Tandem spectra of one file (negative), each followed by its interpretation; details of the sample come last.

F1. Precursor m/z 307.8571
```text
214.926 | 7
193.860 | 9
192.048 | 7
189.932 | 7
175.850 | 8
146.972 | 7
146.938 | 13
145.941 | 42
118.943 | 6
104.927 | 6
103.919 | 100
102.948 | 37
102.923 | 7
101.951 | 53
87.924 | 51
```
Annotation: Reads as inorganic or metal-containing ion. Retention 1032 s. CE 30.

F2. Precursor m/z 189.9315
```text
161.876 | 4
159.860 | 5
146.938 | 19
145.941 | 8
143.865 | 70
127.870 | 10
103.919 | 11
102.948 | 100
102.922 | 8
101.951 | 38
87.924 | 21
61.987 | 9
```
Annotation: Reads as inorganic or metal-containing ion. The spectrum may be mixed. Retention 1032 s. CE 30.

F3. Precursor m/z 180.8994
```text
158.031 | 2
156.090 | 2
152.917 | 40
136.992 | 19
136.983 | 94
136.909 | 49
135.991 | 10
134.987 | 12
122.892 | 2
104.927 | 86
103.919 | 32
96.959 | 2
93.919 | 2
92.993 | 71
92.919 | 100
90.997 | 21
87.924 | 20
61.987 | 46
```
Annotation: Reads as inorganic or metal-containing ion. The spectrum may be mixed. Retention 1032 s. CE 30.

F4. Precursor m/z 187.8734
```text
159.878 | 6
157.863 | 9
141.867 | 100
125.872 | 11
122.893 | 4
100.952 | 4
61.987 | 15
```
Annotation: Reads as inorganic or metal-containing ion. The spectrum may be mixed. Retention 1032 s. CE 30.

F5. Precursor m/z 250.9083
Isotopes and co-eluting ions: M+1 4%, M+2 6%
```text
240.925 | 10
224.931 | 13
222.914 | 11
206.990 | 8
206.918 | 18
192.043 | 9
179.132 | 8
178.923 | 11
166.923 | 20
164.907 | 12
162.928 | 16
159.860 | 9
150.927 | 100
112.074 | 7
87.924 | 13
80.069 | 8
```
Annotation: Reads as inorganic or metal-containing ion. Retention 1033 s. CE 30.

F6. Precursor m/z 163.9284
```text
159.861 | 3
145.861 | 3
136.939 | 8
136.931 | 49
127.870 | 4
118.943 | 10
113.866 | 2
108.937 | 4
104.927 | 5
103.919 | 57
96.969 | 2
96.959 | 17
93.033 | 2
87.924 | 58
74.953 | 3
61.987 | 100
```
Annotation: Reads as inorganic or metal-containing ion. The spectrum may be mixed. Retention 1033 s. CE 30.

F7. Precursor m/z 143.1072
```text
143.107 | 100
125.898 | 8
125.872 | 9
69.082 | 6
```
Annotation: Tentative composition C8H15O2-. The spectrum may be mixed. Retention 1033 s. CE 30.

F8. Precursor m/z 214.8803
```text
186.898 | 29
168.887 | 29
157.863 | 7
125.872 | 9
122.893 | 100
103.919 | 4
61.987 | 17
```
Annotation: Reads as inorganic or metal-containing ion. Retention 1033 s. CE 30.

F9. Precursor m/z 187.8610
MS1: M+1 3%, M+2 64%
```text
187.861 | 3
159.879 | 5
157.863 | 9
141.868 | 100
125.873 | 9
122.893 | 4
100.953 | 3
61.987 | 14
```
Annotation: Reads as inorganic or metal-containing ion. Retention 1033 s. CE 30.

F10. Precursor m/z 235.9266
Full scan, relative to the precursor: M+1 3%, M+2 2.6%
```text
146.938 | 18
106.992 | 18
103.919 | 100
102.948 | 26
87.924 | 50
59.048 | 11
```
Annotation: Reads as inorganic or metal-containing ion. Retention 1033 s. CE 30.

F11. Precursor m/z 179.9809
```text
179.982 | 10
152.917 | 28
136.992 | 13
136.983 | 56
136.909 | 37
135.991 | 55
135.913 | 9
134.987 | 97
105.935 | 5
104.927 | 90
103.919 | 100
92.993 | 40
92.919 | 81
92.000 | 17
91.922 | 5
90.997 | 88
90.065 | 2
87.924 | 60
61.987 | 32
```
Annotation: Reads as inorganic or metal-containing ion. The spectrum may be mixed. Retention 1034 s. CE 30.

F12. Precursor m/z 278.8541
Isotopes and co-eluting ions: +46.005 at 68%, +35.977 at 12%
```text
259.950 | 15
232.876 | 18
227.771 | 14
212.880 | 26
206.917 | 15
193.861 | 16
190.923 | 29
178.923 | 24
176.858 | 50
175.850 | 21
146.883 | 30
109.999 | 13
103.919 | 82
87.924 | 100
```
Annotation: Reads as inorganic or metal-containing ion. Retention 1034 s. CE 30.

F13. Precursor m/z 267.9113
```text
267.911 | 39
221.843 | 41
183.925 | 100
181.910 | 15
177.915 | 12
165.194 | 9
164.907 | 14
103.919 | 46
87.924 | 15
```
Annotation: Reads as inorganic or metal-containing ion. Retention 1034 s. CE 30.

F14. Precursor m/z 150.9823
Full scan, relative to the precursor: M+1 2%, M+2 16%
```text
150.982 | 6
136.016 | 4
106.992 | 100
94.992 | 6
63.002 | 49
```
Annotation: Tentative composition C2H3N2O4S-. Retention 1035 s. CE 30.

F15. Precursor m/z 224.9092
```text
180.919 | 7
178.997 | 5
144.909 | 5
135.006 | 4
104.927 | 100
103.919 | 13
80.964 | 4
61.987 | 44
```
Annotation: Reads as inorganic or metal-containing ion. Retention 1035 s. CE 30.

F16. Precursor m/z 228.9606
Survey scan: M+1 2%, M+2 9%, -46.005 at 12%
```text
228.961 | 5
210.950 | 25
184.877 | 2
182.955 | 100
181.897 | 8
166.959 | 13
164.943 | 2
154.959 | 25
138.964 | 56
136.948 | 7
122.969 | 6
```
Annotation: Reads as inorganic or metal-containing ion. Retention 1035 s. CE 30.

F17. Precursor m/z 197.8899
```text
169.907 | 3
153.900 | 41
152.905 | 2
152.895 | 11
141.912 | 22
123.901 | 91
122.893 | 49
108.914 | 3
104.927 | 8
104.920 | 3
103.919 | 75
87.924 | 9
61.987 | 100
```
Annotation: Reads as inorganic or metal-containing ion. Retention 1035 s. CE 30.

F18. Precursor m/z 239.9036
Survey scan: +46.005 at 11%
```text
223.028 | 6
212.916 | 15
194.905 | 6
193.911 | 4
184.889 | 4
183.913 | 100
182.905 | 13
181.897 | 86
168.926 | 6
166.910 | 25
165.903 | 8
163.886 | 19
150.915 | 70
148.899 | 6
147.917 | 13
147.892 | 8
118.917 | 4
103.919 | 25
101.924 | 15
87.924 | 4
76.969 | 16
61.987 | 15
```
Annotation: Reads as inorganic or metal-containing ion. Retention 1035 s. CE 30.

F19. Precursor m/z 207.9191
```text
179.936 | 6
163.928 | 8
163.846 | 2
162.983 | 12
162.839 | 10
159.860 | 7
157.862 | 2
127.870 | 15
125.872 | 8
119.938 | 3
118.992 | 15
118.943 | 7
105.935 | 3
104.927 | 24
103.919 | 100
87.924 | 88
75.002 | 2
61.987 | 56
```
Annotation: Reads as inorganic or metal-containing ion. The spectrum may be mixed. Retention 1035 s. CE 30.

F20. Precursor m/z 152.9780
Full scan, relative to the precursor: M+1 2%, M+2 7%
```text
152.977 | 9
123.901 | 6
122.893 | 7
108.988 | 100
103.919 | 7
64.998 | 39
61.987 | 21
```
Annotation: Reads as inorganic or metal-containing ion. Retention 1035 s. CE 30.

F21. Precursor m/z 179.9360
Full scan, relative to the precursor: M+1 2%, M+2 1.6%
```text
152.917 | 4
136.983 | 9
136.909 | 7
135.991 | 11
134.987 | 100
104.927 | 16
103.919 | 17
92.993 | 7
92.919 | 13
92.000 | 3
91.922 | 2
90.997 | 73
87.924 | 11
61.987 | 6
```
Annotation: Reads as inorganic or metal-containing ion. Retention 1035 s. CE 30.

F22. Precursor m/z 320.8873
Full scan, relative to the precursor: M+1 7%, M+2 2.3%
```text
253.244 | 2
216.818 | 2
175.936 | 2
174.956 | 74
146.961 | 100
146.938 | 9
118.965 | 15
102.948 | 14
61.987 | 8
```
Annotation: Reads as inorganic or metal-containing ion. Retention 1035 s. CE 30.

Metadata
Source: Homo sapiens
Instrument: Thermo Q Exactive Orbitrap
Preparation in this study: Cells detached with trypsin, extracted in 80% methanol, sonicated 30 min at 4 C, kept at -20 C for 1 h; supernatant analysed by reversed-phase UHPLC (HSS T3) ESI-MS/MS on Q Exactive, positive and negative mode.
Sample: material: cultured cells; strain: 5637 bladder cancer cell line; time: 24 h; method: negative mode, reversed phase; treatment: normoxia (control)
Study: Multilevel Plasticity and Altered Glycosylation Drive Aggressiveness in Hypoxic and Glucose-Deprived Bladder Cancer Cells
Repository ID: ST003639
